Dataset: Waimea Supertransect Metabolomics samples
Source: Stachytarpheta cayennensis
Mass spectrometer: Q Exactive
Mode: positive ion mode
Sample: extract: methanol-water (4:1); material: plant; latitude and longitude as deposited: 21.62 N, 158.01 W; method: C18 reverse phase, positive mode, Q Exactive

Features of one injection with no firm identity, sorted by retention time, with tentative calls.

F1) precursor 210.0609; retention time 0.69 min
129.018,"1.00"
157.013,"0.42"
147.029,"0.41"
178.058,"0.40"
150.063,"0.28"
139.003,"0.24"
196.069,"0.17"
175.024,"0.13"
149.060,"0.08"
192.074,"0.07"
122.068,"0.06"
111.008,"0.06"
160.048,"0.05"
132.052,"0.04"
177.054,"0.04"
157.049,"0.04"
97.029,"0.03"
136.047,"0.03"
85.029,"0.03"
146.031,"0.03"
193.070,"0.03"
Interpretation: [M+NH4]+ of C6H8O7; best candidate, uncertain: Citric acid, O=C(O)CC(O)(CC(=O)O)C(=O)O. Class: Carboxylic acids and derivatives.
Ranked candidates for C6H8O7 [M+NH4]+: Citric acid, O=C(O)CC(O)(CC(=O)O)C(=O)O: 0.65; 2-(dioxiran-3-ylmethyl)-2-hydroxybutanedioic acid, O=C(O)CC(O)(CC1OO1)C(=O)O: 0.11; 2-[(3R)-3,5,5-trihydroxy-2-oxooxolan-3-yl]acetic acid, O=C(O)CC1(O)CC(O)(O)OC1=O: 0.05; 1-hydroxypropane-1,1,3-tricarboxylic acid, O=C(O)CCC(O)(C(=O)O)C(=O)O: 0.03; not listed: 0.16
Annotated peaks: m/z 175.024 C6H7O6+; m/z 157.013 C6H5O5+; m/z 147.029 C5H7O5+; m/z 129.018 C5H5O4+; m/z 111.008 C5H3O3+

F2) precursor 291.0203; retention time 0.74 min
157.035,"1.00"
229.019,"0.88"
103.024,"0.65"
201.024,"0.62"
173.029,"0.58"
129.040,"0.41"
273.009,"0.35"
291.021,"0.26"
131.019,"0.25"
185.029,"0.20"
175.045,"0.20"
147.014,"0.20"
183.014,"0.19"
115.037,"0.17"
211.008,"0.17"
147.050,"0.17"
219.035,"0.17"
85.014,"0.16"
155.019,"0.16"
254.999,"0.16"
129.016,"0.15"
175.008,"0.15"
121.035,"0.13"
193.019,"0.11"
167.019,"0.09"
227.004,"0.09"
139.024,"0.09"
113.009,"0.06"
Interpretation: Precursor loses H2O to 273.009, 2 H2O to 254.999.

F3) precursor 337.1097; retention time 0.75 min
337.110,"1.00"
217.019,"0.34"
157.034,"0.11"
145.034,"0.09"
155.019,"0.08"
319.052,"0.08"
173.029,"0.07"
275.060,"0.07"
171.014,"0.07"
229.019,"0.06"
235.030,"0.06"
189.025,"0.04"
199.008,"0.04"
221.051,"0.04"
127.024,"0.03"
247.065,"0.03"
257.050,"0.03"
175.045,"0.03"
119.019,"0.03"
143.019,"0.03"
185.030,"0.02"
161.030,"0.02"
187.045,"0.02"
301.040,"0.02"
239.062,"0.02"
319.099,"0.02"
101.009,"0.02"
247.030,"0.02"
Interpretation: Candidate ion formulas, none certain: C11H22NaO10+ (63% of fragment height).

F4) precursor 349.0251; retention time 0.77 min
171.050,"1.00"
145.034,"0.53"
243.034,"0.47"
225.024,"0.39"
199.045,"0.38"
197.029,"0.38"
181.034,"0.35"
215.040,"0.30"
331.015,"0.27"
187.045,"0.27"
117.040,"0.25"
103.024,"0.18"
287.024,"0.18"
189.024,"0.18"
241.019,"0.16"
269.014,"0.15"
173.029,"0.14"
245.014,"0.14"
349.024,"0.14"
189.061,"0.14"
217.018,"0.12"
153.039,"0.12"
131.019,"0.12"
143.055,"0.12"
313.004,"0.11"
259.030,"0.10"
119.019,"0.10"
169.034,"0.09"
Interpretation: Precursor loses H2O to 331.015, 2 H2O to 313.004.

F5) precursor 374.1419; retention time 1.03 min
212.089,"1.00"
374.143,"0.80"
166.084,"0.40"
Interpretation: Best ion formula, uncertain: C14H25NNaO9+. Another ion of the same compound would help confirm this.
Annotated peaks: m/z 374.143 C14H25NNaO9+ precursor; m/z 212.089 C8H15NNaO4+; m/z 166.084 C7H13NNaO2+

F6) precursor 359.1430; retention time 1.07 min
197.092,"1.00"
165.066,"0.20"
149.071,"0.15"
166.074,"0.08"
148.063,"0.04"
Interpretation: Precursor loses C6H10O5 to 197.092. By mass alone: 165.066 C8H9N2O2+, 149.071 C8H9N2O+. Candidate ion formulas, none certain: C19H23N2O3S+ (88% of fragment height).

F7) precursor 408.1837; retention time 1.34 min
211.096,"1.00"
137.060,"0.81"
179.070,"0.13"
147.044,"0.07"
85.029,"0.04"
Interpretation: Candidate ion formulas, none certain: C21H30NO5S+ (90% of fragment height). The first would be C21H29NO5S as [M+H]+. Under C21H30NO5S+: main product ions: 211.096 C11H15O4+, 179.070 C10H11O3+, 147.044 C9H7O2+, 137.060 C8H9O2+, 85.029 C4H5O2+.

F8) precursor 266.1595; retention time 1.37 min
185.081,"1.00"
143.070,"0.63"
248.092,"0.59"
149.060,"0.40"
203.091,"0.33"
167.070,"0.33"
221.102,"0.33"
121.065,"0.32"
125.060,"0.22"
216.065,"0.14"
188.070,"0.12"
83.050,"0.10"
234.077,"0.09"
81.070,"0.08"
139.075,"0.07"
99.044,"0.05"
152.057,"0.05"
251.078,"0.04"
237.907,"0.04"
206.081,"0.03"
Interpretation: Best ion formula, uncertain: C11H24NO6+.
Annotated peaks: m/z 221.102 C9H17O6+; m/z 203.091 C9H15O5+; m/z 185.081 C9H13O4+; m/z 167.070 C9H11O3+; m/z 149.060 C9H9O2+; m/z 143.070 C7H11O3+; m/z 139.075 C8H11O2+; m/z 125.060 C7H9O2+; m/z 121.065 C8H9O+; m/z 99.044 C5H7O2+; m/z 83.050 C5H7O+; m/z 81.070 C6H9+

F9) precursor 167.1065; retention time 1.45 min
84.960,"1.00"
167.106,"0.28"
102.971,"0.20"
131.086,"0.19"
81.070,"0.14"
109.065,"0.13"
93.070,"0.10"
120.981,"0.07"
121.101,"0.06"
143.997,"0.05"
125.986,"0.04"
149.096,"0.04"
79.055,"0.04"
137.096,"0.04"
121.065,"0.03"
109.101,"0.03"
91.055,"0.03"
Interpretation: The ion is C10H15O2+. Some main peaks are unassigned, so the spectrum may be mixed.

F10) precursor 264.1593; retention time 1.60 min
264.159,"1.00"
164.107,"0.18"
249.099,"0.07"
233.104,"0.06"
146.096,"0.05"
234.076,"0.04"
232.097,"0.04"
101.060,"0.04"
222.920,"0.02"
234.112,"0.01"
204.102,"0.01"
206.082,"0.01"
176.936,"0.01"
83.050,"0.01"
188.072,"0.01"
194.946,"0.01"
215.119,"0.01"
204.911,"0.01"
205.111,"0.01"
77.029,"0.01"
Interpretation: Best ion formula, uncertain: C15H22NO3+.
Annotated peaks: m/z 264.159 C15H22NO3+ precursor; m/z 206.082 C11H12NO3+; m/z 204.102 C12H14NO2+; m/z 164.107 C10H14NO+; m/z 146.096 C10H12N+; m/z 101.060 C5H9O2+; m/z 83.050 C5H7O+

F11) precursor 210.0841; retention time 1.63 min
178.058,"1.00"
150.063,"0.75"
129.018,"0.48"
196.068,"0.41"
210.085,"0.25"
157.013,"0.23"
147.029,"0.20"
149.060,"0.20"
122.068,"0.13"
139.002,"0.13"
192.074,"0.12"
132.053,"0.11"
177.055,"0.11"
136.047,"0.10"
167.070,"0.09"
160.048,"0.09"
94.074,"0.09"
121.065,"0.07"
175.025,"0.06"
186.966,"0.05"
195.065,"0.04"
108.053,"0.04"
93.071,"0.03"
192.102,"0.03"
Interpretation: The ion is C11H13O4+. What was isolated is the M+1 isotope of that ion.

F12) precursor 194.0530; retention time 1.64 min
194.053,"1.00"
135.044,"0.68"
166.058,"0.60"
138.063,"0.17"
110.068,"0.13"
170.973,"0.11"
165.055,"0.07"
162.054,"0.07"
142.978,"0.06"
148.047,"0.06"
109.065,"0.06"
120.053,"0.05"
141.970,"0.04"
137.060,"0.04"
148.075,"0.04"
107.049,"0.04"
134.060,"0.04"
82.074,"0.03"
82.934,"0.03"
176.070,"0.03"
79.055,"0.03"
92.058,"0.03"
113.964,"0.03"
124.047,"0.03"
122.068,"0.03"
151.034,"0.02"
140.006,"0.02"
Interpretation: Precursor loses CO to 166.058.

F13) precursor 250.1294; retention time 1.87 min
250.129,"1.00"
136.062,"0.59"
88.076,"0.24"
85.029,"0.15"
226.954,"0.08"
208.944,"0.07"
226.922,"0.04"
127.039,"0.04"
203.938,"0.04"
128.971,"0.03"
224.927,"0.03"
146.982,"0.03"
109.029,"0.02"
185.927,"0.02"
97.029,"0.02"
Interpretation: Precursor loses C6H10O5 to 88.076. By mass alone: 136.062 C5H6N5+, 88.076 C4H10NO+, 85.029 C4H5O2+. Possible markers: 136.062 (protonated adenine). Candidate ion formulas, none certain: C11H16N5O2+ (52% of fragment height).

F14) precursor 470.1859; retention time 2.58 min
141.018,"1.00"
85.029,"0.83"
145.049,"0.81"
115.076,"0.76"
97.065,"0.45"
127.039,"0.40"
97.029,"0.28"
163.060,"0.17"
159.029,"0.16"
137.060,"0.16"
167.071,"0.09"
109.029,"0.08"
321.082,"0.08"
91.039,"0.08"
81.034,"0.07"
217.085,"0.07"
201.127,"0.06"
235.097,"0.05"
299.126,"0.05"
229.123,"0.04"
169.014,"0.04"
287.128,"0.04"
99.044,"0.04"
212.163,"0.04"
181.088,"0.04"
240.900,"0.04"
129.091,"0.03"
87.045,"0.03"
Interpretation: Best ion formula, uncertain: C18H32NO13+. Class: Organooxygen compounds.
Annotated peaks: m/z 321.082 C12H17O10+; m/z 235.097 C13H15O4+; m/z 229.123 C15H17O2+; m/z 217.085 C13H13O3+; m/z 201.127 C14H17O+; m/z 169.014 C7H5O5+; m/z 167.071 C9H11O3+; m/z 163.060 C6H11O5+; m/z 159.029 C6H7O5+; m/z 145.049 C6H9O4+; m/z 141.018 C6H5O4+; m/z 137.060 C8H9O2+; m/z 127.039 C6H7O3+; m/z 115.076 C6H11O2+; m/z 109.029 C6H5O2+; m/z 97.065 C6H9O+; m/z 97.029 C5H5O2+; m/z 91.039 C3H7O3+; m/z 85.029 C4H5O2+; m/z 81.034 C5H5O+

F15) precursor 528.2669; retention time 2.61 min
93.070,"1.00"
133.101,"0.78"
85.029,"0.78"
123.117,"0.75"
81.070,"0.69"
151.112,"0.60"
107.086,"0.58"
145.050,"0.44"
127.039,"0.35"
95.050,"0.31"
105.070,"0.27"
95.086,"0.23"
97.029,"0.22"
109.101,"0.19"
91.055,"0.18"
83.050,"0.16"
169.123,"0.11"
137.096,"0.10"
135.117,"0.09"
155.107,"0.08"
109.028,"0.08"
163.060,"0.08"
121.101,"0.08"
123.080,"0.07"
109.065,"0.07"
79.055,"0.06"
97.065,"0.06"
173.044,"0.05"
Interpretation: Ion C22H42NO13+, likely [M+NH4]+ of C22H38O13; structure open.
Annotated peaks: m/z 173.044 C7H9O5+; m/z 169.123 C10H17O2+; m/z 163.060 C6H11O5+; m/z 155.107 C9H15O2+; m/z 151.112 C10H15O+; m/z 145.050 C6H9O4+; m/z 137.096 C9H13O+; m/z 135.117 C10H15+; m/z 133.101 C10H13+; m/z 127.039 C6H7O3+; m/z 123.117 C9H15+; m/z 123.080 C8H11O+; m/z 121.101 C9H13+; m/z 109.101 C8H13+; m/z 109.065 C7H9O+; m/z 109.028 C6H5O2+; m/z 107.086 C8H11+; m/z 105.070 C8H9+; m/z 97.065 C6H9O+; m/z 97.029 C5H5O2+; m/z 95.086 C7H11+; m/z 95.050 C6H7O+; m/z 93.070 C7H9+; m/z 91.055 C7H7+; m/z 85.029 C4H5O2+; m/z 83.050 C5H7O+; m/z 81.070 C6H9+; m/z 79.055 C6H7+

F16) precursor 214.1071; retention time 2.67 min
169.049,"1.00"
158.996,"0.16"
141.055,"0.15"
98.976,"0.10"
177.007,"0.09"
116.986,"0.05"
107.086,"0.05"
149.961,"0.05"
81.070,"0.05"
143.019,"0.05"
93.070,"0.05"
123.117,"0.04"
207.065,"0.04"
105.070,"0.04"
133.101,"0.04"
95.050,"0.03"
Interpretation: Best ion formula, uncertain: C10H16NO4+.
Annotated peaks: m/z 169.049 C8H9O4+; m/z 141.055 C7H9O3+; m/z 123.117 C9H15+; m/z 107.086 C8H11+; m/z 93.070 C7H9+; m/z 81.070 C6H9+

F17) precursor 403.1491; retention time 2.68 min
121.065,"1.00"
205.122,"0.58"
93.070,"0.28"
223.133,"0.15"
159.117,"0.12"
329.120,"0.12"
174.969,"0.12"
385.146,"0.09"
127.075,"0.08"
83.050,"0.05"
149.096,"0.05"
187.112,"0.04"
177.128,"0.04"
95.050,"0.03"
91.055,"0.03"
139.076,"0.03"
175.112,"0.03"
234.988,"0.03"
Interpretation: By mass alone: 159.117 C12H15+, 127.075 C7H11O2+, 121.065 C8H9O+, 93.070 C7H9+, 83.050 C5H7O+. Candidate ion formulas, none certain: C16H29NaO8P+ (82% of fragment height); C20H23N2O7+ (79% of fragment height).

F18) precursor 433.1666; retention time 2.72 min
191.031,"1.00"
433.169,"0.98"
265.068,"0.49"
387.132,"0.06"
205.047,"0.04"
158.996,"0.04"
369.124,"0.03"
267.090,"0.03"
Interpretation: Best ion formula, uncertain: C17H30NaO11+. Another ion of the same compound would help confirm this.

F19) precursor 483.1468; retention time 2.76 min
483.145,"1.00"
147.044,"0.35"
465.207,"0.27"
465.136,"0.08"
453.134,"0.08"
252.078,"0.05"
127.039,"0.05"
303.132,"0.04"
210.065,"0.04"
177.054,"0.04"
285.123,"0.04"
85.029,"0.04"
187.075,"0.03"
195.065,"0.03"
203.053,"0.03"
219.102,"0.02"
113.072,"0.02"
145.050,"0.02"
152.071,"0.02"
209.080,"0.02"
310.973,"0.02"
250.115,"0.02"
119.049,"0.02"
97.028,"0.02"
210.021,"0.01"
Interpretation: By mass alone: 152.071 C8H10NO2+, 145.050 C6H9O4+, 127.039 C6H7O3+, 85.029 C4H5O2+.
